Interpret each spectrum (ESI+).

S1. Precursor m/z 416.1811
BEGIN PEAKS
	86.096 = 13 C5H12N+
	110.070 = 17 C5H8N3+
	120.080 = 20 C8H10N+
	121.063 = 7
	130.069 = 6
	135.072 = 8
	136.075 = 94 C8H10NO+
	137.077 = 5
	147.113 = 7 C6H15N2O2+
	160.076 = 10 C10H10NO+
	161.077 = 6
	166.087 = 14
	173.125 = 10
	178.087 = 19
	216.101 = 7 C13H14NO2+
	223.106 = 100 C11H15N2O3+
	224.108 = 9
	258.158 = 6 C15H20N3O+
	307.686 = 5
END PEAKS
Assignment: Likely Ser-Tyr-Phe, NC(CO)C(=O)NC(Cc1ccc(O)cc1)C(=O)NC(Cc1ccccc1)C(=O)O or a close isomer (C21H25N3O6, [M+H]+). RT = 3.1 min.
Structure candidates for C21H25N3O6 [M+H]+, most likely first: 0.70 Ser-Tyr-Phe, NC(CO)C(=O)NC(Cc1ccc(O)cc1)C(=O)NC(Cc1ccccc1)C(=O)O | 0.03 Ser-Phe-Tyr, NC(CO)C(=O)NC(Cc1ccccc1)C(=O)NC(Cc1ccc(O)cc1)C(=O)O | 0.27 not listed

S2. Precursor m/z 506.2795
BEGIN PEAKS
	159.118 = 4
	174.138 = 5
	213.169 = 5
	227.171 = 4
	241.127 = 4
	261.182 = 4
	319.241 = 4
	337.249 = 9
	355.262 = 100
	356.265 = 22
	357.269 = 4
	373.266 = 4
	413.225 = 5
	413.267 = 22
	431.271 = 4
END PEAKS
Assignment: Ion formula probably C24H44NO8S+. This ion alone may not settle the call. RT = 4.8 min

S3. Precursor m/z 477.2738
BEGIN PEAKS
	84.080 = 5 C5H10N+
	86.097 = 26 C5H12N+
	104.052 = 15 C4H10NS+
	116.070 = 6 C5H10NO2+
	120.080 = 7 C8H10N+
	124.076 = 10 C7H10NO+
	132.102 = 5 C6H14NO2+
	136.075 = 5 C8H10NO+
	172.116 = 63 C9H18NS+
	173.119 = 10
	180.104 = 11 C7H18NO2S+
	187.143 = 19 C9H19N2O2+
	188.145 = 6
	215.137 = 21 C10H19N2O3+
	217.135 = 100 C10H21N2OS+
	218.134 = 16
	233.149 = 31 C10H21N2O4+
	243.082 = 10 C15H15OS+
	245.132 = 12
	286.080 = 5
	304.170 = 6
	328.220 = 9 C16H30N3O4+
END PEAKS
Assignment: Tentatively CCC(C)C(NC(=O)C(N)CCSC)C(=O)NC(C(=O)NC(CC(C)C)C(=O)O)C(C)O or a related isomer (C21H40N4O6S, [M+H]+). RT = 3.6 min

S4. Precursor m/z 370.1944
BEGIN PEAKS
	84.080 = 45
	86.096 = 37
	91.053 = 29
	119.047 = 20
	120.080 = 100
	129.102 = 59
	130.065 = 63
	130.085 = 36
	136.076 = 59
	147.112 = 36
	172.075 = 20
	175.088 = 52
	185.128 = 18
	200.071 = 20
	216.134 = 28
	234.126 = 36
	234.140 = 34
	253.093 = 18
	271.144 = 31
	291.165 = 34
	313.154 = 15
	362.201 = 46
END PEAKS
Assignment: By mass alone: 147.112 C6H15N2O2+, 136.076 C8H10NO+, 130.065 C9H8N+, 129.102 C6H13N2O+, 120.080 C8H10N+, 91.053 C7H7+, 86.096 C5H12N+, 84.080 C5H10N+. No formula scored well. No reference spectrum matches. RT = 2.8 min

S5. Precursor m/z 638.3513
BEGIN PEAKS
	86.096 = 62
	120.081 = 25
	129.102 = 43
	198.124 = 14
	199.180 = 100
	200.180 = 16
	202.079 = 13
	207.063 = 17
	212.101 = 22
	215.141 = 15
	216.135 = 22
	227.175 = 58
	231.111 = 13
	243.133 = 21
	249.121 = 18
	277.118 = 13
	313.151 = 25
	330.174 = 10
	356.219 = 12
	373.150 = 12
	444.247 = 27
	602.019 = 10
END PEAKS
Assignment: By mass alone: 129.102 C6H13N2O+, 120.081 C8H10N+, 86.096 C5H12N+. No formula scored well. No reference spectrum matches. RT = 3.5 min

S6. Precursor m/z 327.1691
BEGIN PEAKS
	103.053 = 5 C8H7+
	120.080 = 100 C8H10N+
	121.084 = 15
	131.047 = 5
	180.102 = 11 C10H14NO2+
	325.156 = 3
END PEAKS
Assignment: Likely COC(=O)C(Cc1ccccc1)NC(=O)C(N)Cc1ccccc1 or a close isomer (C19H22N2O3, [M+H]+). Class: Carboxylic acids and derivatives. RT = 3.9 min.
Structure candidates for C19H22N2O3 [M+H]+, most likely first: 0.77 COC(=O)C(Cc1ccccc1)NC(=O)C(N)Cc1ccccc1 | 0.23 not listed

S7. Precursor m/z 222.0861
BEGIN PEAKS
	84.959 = 4
	106.064 = 8 C7H8N+
	119.038 = 6
	120.042 = 5
	120.080 = 36 C8H10N+
	121.086 = 5
	134.060 = 100 C8H8NO+ (loss of C2H4N2O2)
	135.061 = 14
	136.076 = 4
	166.086 = 6 C9H12NO2+ (loss of CN2O)
	204.075 = 4
	222.086 = 5 C10H12N3O3+ (precursor)
END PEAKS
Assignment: Ion formula probably C10H12N3O3+. RT = 1.1 min

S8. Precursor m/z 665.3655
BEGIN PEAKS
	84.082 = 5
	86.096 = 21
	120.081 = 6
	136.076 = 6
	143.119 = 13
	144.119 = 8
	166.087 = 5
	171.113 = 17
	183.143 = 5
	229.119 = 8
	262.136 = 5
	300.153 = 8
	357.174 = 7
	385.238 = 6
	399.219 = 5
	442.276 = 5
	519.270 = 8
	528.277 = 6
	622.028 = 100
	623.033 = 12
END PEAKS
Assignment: By mass alone: 166.087 C9H12NO2+, 136.076 C8H10NO+, 120.081 C8H10N+, 86.096 C5H12N+. No formula scored well. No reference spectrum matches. RT = 4.2 min

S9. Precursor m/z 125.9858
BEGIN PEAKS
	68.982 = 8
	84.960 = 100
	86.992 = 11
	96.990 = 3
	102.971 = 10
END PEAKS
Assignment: Likely metal adduct ion. A better scan would help confirm this. RT = 0.2 min

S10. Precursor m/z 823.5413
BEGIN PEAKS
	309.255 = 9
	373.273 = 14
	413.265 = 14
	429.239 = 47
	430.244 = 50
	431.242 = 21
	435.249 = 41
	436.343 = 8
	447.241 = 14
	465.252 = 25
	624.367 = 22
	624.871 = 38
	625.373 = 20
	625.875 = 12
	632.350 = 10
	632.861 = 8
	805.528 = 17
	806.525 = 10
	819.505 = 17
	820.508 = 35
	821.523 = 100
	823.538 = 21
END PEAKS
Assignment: Ion formula probably C48H80KO8+. This ion alone may not settle the call. RT = 5.7 min

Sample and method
Organism or sample type: Acinonyx jubatus
Mass spectrometer: maXis
Treatment: diet transition phase 3
Method: C18 UHPLC, maXis Q-TOF, positive mode
Material: feces
Extract: 50% methanol
Study: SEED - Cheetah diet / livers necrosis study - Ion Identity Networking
